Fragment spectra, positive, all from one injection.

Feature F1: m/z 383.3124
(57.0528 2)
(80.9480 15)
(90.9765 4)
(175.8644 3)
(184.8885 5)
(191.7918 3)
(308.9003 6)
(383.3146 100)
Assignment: Best ion formula, uncertain: C21H44NaO4+. Another ion of the same compound would help confirm this. Elutes at 8.2 min.

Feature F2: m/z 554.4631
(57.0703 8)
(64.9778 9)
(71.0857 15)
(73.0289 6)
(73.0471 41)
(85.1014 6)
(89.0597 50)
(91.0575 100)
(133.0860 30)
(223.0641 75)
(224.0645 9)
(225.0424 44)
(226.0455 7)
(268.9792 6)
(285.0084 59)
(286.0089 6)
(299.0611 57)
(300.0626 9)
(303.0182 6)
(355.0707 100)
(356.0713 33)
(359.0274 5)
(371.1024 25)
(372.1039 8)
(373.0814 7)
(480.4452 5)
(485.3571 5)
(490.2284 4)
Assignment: Likely siloxane background ion. Estimated probability 0.95. Elutes at 8.1 min.

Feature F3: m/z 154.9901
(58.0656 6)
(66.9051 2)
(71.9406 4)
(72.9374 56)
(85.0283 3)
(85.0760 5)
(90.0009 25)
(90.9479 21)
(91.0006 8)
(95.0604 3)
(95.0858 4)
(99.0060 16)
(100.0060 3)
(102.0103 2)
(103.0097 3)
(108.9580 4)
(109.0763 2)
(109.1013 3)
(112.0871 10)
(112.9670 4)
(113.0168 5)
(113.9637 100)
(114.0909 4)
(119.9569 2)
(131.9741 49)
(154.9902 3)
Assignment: Probably not a sample metabolite as such: iron adduct ion, FeC4H7N2O+. Estimated probability 0.93. Elutes at 8.2 min.

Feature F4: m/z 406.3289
(90.9766 15)
(123.1148 4)
(124.9282 3)
(163.1726 3)
(184.8887 45)
(252.8769 6)
(321.3739 4)
(360.3232 80) C22H43NNaO+ (CH2O2 lost)
(361.3268 8)
(390.1999 5)
(406.3295 100) precursor
Assignment: Ion C23H45NNaO3+, likely [M+Na]+ of C23H45NO3; structure open. Another ion of the same compound would help confirm this. Estimated probability 0.89. Elutes at 8.3 min.

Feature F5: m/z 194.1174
(58.0656 17) C3H8N+
(89.0599 1)
(107.0491 3) C7H7O+ (C4H9NO lost)
(112.9670 1)
(116.9679 5)
(135.0441 53) C8H7O2+ (C3H9N lost)
(136.0475 2)
(194.1176 100) precursor
Assignment: [M]+ of C11H16NO2; best candidate, uncertain: (4-carboxyphenyl)methyl-trimethylazanium, C[N+](C)(C)Cc1ccc(C(=O)O)cc1. Estimated probability 0.57. Elutes at 8.4 min.
Ranked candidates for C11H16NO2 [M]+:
(4-carboxyphenyl)methyl-trimethylazanium, C[N+](C)(C)Cc1ccc(C(=O)O)cc1 (0.57)
(3-carboxyphenyl)methyl-trimethylazanium, C[N+](C)(C)Cc1cccc(C(=O)O)c1 (0.06)
none of these (0.37)

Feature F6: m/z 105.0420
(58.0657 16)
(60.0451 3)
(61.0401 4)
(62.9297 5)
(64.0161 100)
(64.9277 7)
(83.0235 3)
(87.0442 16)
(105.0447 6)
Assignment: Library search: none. Formula: undetermined. Elutes at 8.2 min.

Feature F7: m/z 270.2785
(57.0703 14) C4H9+
(71.0858 10) C5H11+
(83.0853 1) C6H11+
(85.1011 5) C6H13+
(95.0855 1) C7H11+
(95.9105 1)
(109.1010 1) C8H13+
(135.0027 7)
(184.8891 8)
(185.8889 2)
(201.9762 1)
(212.8517 1)
(270.2789 100) precursor
Assignment: Best ion formula, uncertain: C17H36NO+. Estimated probability 0.88. Elutes at 8.2 min.

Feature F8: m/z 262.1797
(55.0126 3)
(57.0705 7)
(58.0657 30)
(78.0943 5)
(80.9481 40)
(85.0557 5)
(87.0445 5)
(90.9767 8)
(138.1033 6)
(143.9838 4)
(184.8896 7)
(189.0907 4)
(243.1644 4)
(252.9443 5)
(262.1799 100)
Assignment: Ion formula C16H24NO2+; adduct and structure open. A better scan would help confirm this. Elutes at 8.4 min.

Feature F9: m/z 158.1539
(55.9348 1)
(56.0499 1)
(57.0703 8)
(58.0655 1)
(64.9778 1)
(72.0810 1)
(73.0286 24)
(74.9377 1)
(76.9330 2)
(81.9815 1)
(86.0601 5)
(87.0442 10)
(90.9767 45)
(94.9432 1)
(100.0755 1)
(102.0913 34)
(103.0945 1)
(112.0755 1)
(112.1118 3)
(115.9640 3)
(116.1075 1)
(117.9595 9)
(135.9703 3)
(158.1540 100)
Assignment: Best ion formula, uncertain: C9H20NO+. Elutes at 8.2 min.

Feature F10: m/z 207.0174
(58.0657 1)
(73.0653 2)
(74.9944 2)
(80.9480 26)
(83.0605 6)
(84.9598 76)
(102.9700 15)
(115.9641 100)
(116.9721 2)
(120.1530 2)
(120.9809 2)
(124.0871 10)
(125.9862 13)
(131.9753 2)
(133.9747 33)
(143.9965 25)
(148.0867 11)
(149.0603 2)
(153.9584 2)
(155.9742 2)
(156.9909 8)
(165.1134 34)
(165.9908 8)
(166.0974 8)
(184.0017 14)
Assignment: Likely inorganic or metal-containing ion. A better scan would help confirm this. Estimated probability 0.78. Elutes at 8.2 min.

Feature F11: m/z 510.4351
(57.0703 21) C4H9+
(71.0859 20) C5H11+
(73.0286 6) C3H5O2+
(74.9567 3)
(85.1012 16) C6H13+
(89.0598 100)
(90.9764 25)
(133.0860 50)
(149.9564 4)
(155.1414 4)
(158.9642 4)
(177.1126 7)
(283.1753 6) C12H27O7+
(287.0977 5)
(493.4150 4)
Assignment: Tentatively CCCCCCCCCCCCCCCOCCOCCOCCOCCOCCOCCO or a related isomer (C27H56O7, [M+NH4]+). Likely class: Organooxygen compounds. Estimated probability 0.65. Elutes at 8.1 min.
Ranked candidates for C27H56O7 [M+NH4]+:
CCCCCCCCCCCCCCCOCCOCCOCCOCCOCCOCCO (0.65)
none of these (0.35)

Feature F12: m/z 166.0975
(59.0608 2)
(69.0339 1)
(69.0450 1)
(80.9481 6)
(83.0606 5) C4H7N2+ (C4H5NO lost)
(84.9598 76)
(85.0285 1)
(86.0601 2)
(87.0442 9)
(102.9703 17)
(107.0605 17) C6H7N2+ (C2H5NO lost)
(115.9641 1)
(116.9721 1)
(120.0809 8)
(120.9808 6)
(123.0917 1)
(124.0870 100) C6H10N3+ (C2H2O lost)
(125.0711 10) C6H9N2O+ (C2H3N lost)
(125.0822 6)
(125.0906 3)
(125.9861 2)
(142.9673 2)
(143.9967 6)
(148.0869 18) C8H10N3+ (H2O lost)
(149.0716 1)
(149.0912 1)
(166.0975 29) precursor
Assignment: Best ion formula, uncertain: C8H12N3O+. Estimated probability 0.68. Elutes at 8.4 min.
Ranked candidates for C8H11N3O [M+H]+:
N-(4,6-dimethylpyrimidin-2-yl)acetamide, CC(=O)Nc1nc(C)cc(C)n1 (0.04)
1-(4,6-dimethyl-1,3,5-triazin-2-yl)propan-2-one, CC(=O)Cc1nc(C)nc(C)n1 (0.03)
N-(2,6-dimethylpyrimidin-4-yl)acetamide, CC(=O)Nc1cc(C)nc(C)n1 (in silico) (0.03)
none of these (0.90)

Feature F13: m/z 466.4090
(57.0702 20) C4H9+
(71.0857 26) C5H11+
(73.0286 4)
(73.0655 4)
(80.9479 3)
(85.1011 15) C6H13+
(89.0598 100)
(97.1013 3)
(133.0860 51)
(177.1120 7)
(184.8892 4)
(239.1491 25) C10H23O6+
(305.0880 3)
(449.3815 10)
Assignment: Tentatively CCCCCCCCCCCCCCCOCCOCCOCCOCCOCCO or a related isomer (C25H52O6, [M+NH4]+). Likely class: Organooxygen compounds. Estimated probability 0.58. Elutes at 8.1 min.
Ranked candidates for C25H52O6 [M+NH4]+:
CCCCCCCCCCCCCCCOCCOCCOCCOCCOCCO (0.58)
none of these (0.42)

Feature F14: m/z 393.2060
(55.0547 4) C4H7+
(57.0704 57) C4H9+
(59.9907 21) CH2NS+
(73.0288 1)
(86.0962 1)
(89.0421 4)
(90.9768 2)
(116.0529 81) C5H10NS+
(117.0564 2)
(128.1432 2)
(130.0681 1)
(149.0236 4)
(150.0271 1)
(172.1155 100) C9H18NS+
(173.1190 4)
(184.8891 12)
(185.8895 1)
(204.0877 24) C9H18NS2+
(256.1233 1)
(288.8734 1)
Assignment: Ion C18H37N2OS3+, likely [M+H]+ of C18H36N2OS3; structure open. Estimated probability 0.89. Elutes at 8.3 min.
Ranked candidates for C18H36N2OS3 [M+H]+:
CCCCN(CCCC)C(=O)SSC(=S)N(CCCC)CCCC (in silico) (0.16)
CCCCN(CCCC)C(=S)S(=O)C(=S)N(CCCC)CCCC (in silico) (0.03)
none of these (0.81)

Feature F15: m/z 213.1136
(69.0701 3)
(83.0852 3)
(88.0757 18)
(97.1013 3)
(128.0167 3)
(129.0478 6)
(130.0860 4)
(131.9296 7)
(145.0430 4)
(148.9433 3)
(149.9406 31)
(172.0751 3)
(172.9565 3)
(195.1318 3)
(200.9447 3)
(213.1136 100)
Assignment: Likely inorganic or metal-containing ion. A better scan would help confirm this. Estimated probability 0.78. Elutes at 8.4 min.

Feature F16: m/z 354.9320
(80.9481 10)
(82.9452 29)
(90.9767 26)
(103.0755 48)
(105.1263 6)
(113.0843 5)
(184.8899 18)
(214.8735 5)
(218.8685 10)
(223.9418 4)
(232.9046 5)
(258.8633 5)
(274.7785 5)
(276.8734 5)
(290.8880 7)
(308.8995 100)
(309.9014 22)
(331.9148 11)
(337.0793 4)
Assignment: Likely inorganic or metal-containing ion. Estimated probability 0.80. Elutes at 8.1 min.

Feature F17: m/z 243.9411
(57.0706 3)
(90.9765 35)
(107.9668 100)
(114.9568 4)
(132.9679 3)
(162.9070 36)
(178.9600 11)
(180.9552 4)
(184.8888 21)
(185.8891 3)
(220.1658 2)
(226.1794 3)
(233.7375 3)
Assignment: Likely inorganic or metal-containing ion. Estimated probability 0.80. Elutes at 8.3 min.

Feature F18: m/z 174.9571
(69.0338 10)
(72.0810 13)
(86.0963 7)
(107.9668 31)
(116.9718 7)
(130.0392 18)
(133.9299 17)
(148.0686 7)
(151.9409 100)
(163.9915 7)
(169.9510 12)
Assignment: Likely inorganic or metal-containing ion. Estimated probability 0.80. Elutes at 8.3 min.

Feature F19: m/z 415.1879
(57.0704 52) C4H9+
(59.9907 21) CH2NS+
(60.0449 33) C2H6NO+
(69.0703 5) C5H9+
(87.0436 4)
(89.9197 5)
(90.9768 17)
(94.0067 4)
(97.1013 5) C7H13+
(107.9670 6)
(116.0530 98) C5H10NS+
(119.0857 24) C9H11+
(140.0665 4)
(172.1154 100) C9H18NS+
(184.8885 10)
(214.0113 5)
(308.2154 4)
(346.7918 5)
(396.4204 24)
(410.5025 5)
(415.1874 58) precursor
Assignment: Ion C18H36N2NaOS3+, likely [M+Na]+ of C18H36N2OS3; structure open. Another ion of the same compound would help confirm this. Estimated probability 0.83. Elutes at 8.3 min.

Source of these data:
Organism or sample type: Mus musculus
Acquired on: Q Exactive
Preparation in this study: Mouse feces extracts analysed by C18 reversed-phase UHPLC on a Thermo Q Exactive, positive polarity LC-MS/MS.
Sample: medium: normal chow diet; material: feces; genotype: wild type
Study: SEED - Fpr1
MassIVE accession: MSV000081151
